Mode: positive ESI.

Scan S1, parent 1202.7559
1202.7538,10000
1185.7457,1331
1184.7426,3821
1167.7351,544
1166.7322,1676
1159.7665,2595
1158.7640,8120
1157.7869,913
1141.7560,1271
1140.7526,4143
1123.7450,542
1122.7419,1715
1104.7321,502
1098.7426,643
Tentative composition C61H108N3O20+. tR 6.1 min.
Assigned peaks: 1098.7426: C58H104N3O16+; 1122.7419: C60H104N3O16+ (CH4O4 lost); 1140.7526: C60H106N3O17+ (CH2O3 lost); 1158.7640: C60H108N3O18+ (CO2 lost); 1166.7322: C61H104N3O18+ (2 H2O lost); 1184.7426: C61H106N3O19+ (H2O lost); 1202.7538: precursor

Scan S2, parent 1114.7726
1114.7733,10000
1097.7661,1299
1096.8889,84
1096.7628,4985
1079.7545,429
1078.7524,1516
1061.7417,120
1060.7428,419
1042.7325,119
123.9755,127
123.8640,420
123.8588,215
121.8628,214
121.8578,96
Neutral losses: H2O to 1096.7628, 2 H2O to 1078.7524. Formula: undetermined. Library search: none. tR 6.3 min.

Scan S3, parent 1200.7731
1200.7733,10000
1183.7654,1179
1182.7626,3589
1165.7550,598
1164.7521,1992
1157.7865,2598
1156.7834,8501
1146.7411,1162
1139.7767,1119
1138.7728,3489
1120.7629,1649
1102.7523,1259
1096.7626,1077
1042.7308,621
Neutral losses: H2O to 1182.7626, 2 H2O to 1164.7521, CO2 to 1156.7834, 3 H2O to 1146.7411. Formula: undetermined. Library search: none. tR 6.2 min.

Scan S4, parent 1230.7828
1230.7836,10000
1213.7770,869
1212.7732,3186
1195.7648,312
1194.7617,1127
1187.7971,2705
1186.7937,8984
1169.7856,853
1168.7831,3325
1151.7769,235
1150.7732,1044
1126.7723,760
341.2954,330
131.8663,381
Tentatively Malolactomycin A, CN=C(NC)NCCCCCC=C(C)CC(C)C1OC(=O)C(C)C(O)C(C)=CCC(O)C(C)C(O)CC(O)C(C)C(O)CCC(C)C(O)CC2(O)OC(CC(OC(=O)CC(=O)O)CC(O)CC(O)CC(O)C(C)C(O)C=CC=CC1C)CC(O)C2O or a related isomer (C63H111N3O20, [M+H]+). tR 6.2 min.
Assigned peaks: 1126.7723: C60H108N3O16+; 1150.7732: C62H108N3O16+ (CH4O4 lost); 1168.7831: C62H110N3O17+ (CH2O3 lost); 1186.7937: C62H112N3O18+ (CO2 lost); 1194.7617: C63H108N3O18+ (2 H2O lost); 1212.7732: C63H110N3O19+ (H2O lost); 1230.7836: precursor
Structure candidates for C63H111N3O20 [M+H]+, most likely first: Malolactomycin A, CN=C(NC)NCCCCCC=C(C)CC(C)C1OC(=O)C(C)C(O)C(C)=CCC(O)C(C)C(O)CC(O)C(C)C(O)CCC(C)C(O)CC2(O)OC(CC(OC(=O)CC(=O)O)CC(O)CC(O)CC(O)C(C)C(O)C=CC=CC1C)CC(O)C2O: 0.28; Malolactomycin B, CN=C(NC)NCCCCCC=C(C)CC(C)C1OC(=O)C(C)C(O)C(C)=CCC(O)C(C)C(O)CC(O)C(C)C(O)CCC(C)C(O)CC2(O)OC(CC(O)CC(OC(=O)CC(=O)O)CC(O)CC(O)C(C)C(O)C=CC=CC1C)CC(O)C2O: 0.11; CN=C(NC)NCCCCC=C(C)CC(C)C1OC(=O)C(C)C(O)C(C)=CCC(O)C(C)C(O)CC(O)C(C)C(O)CCCC(C)C(O)CC2(O)OC(CC(OC(=O)CC(=O)O)CC(O)CC(O)CC(O)C(C)C(O)C=CC=CC1C)CC(O)C2O: 0.06; Antibiotic RK 634, CN=C(NC)NCCCCCC=C(C)CC(C)C1OC(=O)C(C)C(O)C(C)=CCC(O)C(C)C(O)CC(O)C(C)C(O)CCC(C)C(O)CC2OC(CC(OC(=O)CC(=O)O)CC(O)CC(O)C(O)C(C)C(O)C(O)C=CC=CC1C)CC(O)C2O: 0.03; something else: 0.52

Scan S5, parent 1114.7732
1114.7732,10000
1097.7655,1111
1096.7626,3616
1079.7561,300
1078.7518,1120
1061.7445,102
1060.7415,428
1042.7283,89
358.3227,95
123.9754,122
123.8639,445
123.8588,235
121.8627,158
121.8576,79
Neutral losses: H2O to 1096.7626, 2 H2O to 1078.7518, 3 H2O to 1060.7415. Formula: undetermined. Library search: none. tR 6.1 min.

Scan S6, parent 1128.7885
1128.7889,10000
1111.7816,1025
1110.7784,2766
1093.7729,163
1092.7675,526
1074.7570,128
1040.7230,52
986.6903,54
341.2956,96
Neutral losses: H2O to 1110.7784, 2 H2O to 1092.7675. Formula: undetermined. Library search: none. tR 6.2 min.

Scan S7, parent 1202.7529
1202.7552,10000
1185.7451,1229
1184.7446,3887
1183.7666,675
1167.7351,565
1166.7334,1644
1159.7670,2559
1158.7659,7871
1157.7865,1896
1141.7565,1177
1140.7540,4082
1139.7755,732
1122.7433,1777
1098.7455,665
Tentative composition C61H108N3O20+. tR 6.2 min.
Assigned peaks: 1098.7455: C58H104N3O16+; 1122.7433: C60H104N3O16+ (CH4O4 lost); 1140.7540: C60H106N3O17+ (CH2O3 lost); 1158.7659: C60H108N3O18+ (CO2 lost); 1166.7334: C61H104N3O18+ (2 H2O lost); 1184.7446: C61H106N3O19+ (H2O lost); 1202.7552: precursor

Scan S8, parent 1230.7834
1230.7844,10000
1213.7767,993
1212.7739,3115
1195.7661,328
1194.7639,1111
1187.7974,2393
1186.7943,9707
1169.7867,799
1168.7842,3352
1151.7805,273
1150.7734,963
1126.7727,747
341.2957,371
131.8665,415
Tentatively Malolactomycin A, CN=C(NC)NCCCCCC=C(C)CC(C)C1OC(=O)C(C)C(O)C(C)=CCC(O)C(C)C(O)CC(O)C(C)C(O)CCC(C)C(O)CC2(O)OC(CC(OC(=O)CC(=O)O)CC(O)CC(O)CC(O)C(C)C(O)C=CC=CC1C)CC(O)C2O or a related isomer (C63H111N3O20, [M+H]+). tR 6.3 min.
Assigned peaks: 1126.7727: C60H108N3O16+; 1150.7734: C62H108N3O16+ (CH4O4 lost); 1168.7842: C62H110N3O17+ (CH2O3 lost); 1186.7943: C62H112N3O18+ (CO2 lost); 1194.7639: C63H108N3O18+ (2 H2O lost); 1212.7739: C63H110N3O19+ (H2O lost); 1230.7844: precursor
Structure candidates for C63H111N3O20 [M+H]+, most likely first: Malolactomycin A, CN=C(NC)NCCCCCC=C(C)CC(C)C1OC(=O)C(C)C(O)C(C)=CCC(O)C(C)C(O)CC(O)C(C)C(O)CCC(C)C(O)CC2(O)OC(CC(OC(=O)CC(=O)O)CC(O)CC(O)CC(O)C(C)C(O)C=CC=CC1C)CC(O)C2O: 0.28; Malolactomycin B, CN=C(NC)NCCCCCC=C(C)CC(C)C1OC(=O)C(C)C(O)C(C)=CCC(O)C(C)C(O)CC(O)C(C)C(O)CCC(C)C(O)CC2(O)OC(CC(O)CC(OC(=O)CC(=O)O)CC(O)CC(O)C(C)C(O)C=CC=CC1C)CC(O)C2O: 0.11; CN=C(NC)NCCCCC=C(C)CC(C)C1OC(=O)C(C)C(O)C(C)=CCC(O)C(C)C(O)CC(O)C(C)C(O)CCCC(C)C(O)CC2(O)OC(CC(OC(=O)CC(=O)O)CC(O)CC(O)CC(O)C(C)C(O)C=CC=CC1C)CC(O)C2O: 0.06; Antibiotic RK 634, CN=C(NC)NCCCCCC=C(C)CC(C)C1OC(=O)C(C)C(O)C(C)=CCC(O)C(C)C(O)CC(O)C(C)C(O)CCC(C)C(O)CC2OC(CC(OC(=O)CC(=O)O)CC(O)CC(O)C(O)C(C)C(O)C(O)C=CC=CC1C)CC(O)C2O: 0.03; something else: 0.52

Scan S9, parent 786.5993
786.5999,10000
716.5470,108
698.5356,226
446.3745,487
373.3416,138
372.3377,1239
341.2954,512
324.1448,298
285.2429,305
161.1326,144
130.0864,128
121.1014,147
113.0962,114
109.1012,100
Low-mass fragments fit 161.1326 C12H17+, 121.1014 C9H13+, 113.0962 C7H13O+, 109.1012 C8H13+. Formula: undetermined. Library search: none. tR 6.3 min.

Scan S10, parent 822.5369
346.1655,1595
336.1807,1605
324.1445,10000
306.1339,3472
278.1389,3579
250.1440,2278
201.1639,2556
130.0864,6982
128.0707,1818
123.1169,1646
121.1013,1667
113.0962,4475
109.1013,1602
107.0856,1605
Tentative composition C45H76NO12+. tR 6.3 min.
Assigned peaks: 107.0856: C8H11+; 109.1013: C8H13+; 113.0962: C7H13O+; 121.1013: C9H13+; 123.1169: C9H15+; 128.0707: C6H10NO2+; 130.0864: C6H12NO2+; 201.1639: C15H21+; 250.1440: C14H20NO3+; 278.1389: C15H20NO4+; 306.1339: C16H20NO5+; 324.1445: C16H22NO6+; 336.1807: C18H26NO5+; 346.1655: C19H24NO5+
Structure candidates for C45H75NO12 [M+H]+, most likely first: Meridamycin, CCC1=CCC(C(C)=CC(C)C(C)O)OC(=O)C2CCCCN2C(=O)C(=O)C2(O)OC(CCC2C)CC(O)C(C)C(O)CC(O)CC(O)C(C)=CC(C)CC(C)C1O: 0.16; something else: 0.84

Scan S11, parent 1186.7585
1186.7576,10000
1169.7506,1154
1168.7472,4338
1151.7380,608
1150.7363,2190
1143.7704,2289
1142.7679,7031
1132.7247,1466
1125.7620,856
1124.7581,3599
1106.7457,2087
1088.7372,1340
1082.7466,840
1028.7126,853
Neutral losses: H2O to 1168.7472, 2 H2O to 1150.7363, CO2 to 1142.7679, 3 H2O to 1132.7247. Formula: undetermined. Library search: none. tR 6.3 min.

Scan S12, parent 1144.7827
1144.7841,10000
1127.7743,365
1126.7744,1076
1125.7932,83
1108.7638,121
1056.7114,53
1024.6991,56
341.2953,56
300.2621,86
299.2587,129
Neutral losses: H2O to 1126.7744, 2 H2O to 1108.7638. Formula: undetermined. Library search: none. tR 6.3 min.

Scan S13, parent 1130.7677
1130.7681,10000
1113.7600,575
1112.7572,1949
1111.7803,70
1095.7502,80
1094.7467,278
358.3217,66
Neutral losses: H2O to 1112.7572, 2 H2O to 1094.7467. Formula: undetermined. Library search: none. tR 6.0 min.

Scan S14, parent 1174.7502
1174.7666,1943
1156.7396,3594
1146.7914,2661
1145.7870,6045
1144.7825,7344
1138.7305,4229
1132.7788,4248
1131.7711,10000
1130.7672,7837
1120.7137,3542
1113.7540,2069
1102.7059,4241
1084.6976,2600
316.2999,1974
Tentative composition C60H108N3O19+. This ion alone may not settle the call. tR 6.1 min.

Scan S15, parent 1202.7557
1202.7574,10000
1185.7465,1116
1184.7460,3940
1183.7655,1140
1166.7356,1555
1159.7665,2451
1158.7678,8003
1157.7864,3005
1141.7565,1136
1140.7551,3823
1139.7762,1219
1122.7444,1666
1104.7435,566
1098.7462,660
Tentative composition C61H108N3O20+. tR 6.2 min.
Assigned peaks: 1122.7444: C60H104N3O16+ (CH4O4 lost); 1140.7551: C60H106N3O17+ (CH2O3 lost); 1158.7678: C60H108N3O18+ (CO2 lost); 1166.7356: C61H104N3O18+ (2 H2O lost); 1184.7460: C61H106N3O19+ (H2O lost); 1202.7574: precursor

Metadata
Organism or sample type: Streptomyces sp.
Instrument: Q Exactive
Study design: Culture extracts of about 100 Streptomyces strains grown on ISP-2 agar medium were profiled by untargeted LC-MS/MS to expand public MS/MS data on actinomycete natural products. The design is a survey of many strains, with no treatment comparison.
Medium: ISP-2 agar
Time: 14 days
Material: culture extract
Extract: methanol
Method: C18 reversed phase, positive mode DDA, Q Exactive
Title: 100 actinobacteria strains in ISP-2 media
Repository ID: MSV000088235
